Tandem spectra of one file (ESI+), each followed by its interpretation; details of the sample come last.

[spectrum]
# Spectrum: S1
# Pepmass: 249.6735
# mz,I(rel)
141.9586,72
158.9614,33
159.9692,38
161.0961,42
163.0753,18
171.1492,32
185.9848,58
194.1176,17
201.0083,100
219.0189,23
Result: Unknown.

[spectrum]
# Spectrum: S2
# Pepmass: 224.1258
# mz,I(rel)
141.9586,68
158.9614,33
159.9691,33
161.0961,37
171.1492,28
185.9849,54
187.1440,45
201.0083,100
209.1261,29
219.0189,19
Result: Unknown.

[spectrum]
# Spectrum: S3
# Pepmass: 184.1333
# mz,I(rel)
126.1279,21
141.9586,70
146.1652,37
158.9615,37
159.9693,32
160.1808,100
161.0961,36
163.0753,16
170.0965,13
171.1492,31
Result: The ion is C10H18NO2+. A better scan would help confirm this. Much of the strong signal is not assigned to this ion.

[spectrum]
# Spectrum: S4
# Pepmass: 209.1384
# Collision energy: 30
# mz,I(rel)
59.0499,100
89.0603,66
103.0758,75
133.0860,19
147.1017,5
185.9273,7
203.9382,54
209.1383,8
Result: [M+H]+ of C9H20O5, probably COCCOCCOCCOCCO. Likely class: Organooxygen compounds. Estimated probability 0.80.
Peaks: 59.0499 C3H7O+; 89.0603 C4H9O2+; 103.0758 C5H11O2+ from *CCOCCOC; 133.0860 C6H13O3+ loss of C3H8O2; 147.1017 C7H15O3+ from *CCOCCOCCOC; 209.1383 C9H21O5+ (precursor)
Structure candidates for C9H20O5 [M+H]+, most likely first: COCCOCCOCCOCCO: 80%; something else: 20%

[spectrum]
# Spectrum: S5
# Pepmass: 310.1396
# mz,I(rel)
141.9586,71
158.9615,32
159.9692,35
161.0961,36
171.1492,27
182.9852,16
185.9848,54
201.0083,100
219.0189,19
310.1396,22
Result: Unknown.

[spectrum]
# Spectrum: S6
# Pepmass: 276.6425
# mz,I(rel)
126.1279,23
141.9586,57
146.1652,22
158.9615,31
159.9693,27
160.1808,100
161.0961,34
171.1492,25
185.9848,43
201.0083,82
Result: No confident match or formula.

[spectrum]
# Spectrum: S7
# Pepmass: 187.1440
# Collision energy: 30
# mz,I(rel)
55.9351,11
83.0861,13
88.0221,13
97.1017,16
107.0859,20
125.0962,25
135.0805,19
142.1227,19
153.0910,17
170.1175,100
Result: Ion C9H19N2O2+, likely [M+H]+ of C9H18N2O2; structure open. Estimated probability 0.87.
Peaks: 83.0861 C6H11+; 97.1017 C7H13+ loss of C2H6N2O2; 107.0859 C8H11+ loss of CH8N2O2; 125.0962 C8H13O+ loss of CH6N2O; 142.1227 C8H16NO+ loss of CH3NO; 170.1175 C9H16NO2+ loss of NH3
Structure candidates for C9H18N2O2 [M+H]+, most likely first: nonanediamide, NC(=O)CCCCCCCC(N)=O: 48%; something else: 52%

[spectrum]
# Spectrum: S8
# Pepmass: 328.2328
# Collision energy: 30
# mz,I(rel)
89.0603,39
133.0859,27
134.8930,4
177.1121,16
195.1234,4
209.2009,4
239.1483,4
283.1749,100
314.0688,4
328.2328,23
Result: Losses from the precursor: C2H7N to 283.1749. By mass alone: 89.0603 C4H9O2+. Often a marker: 89.0603 (polyethylene glycol unit); isomers are possible.
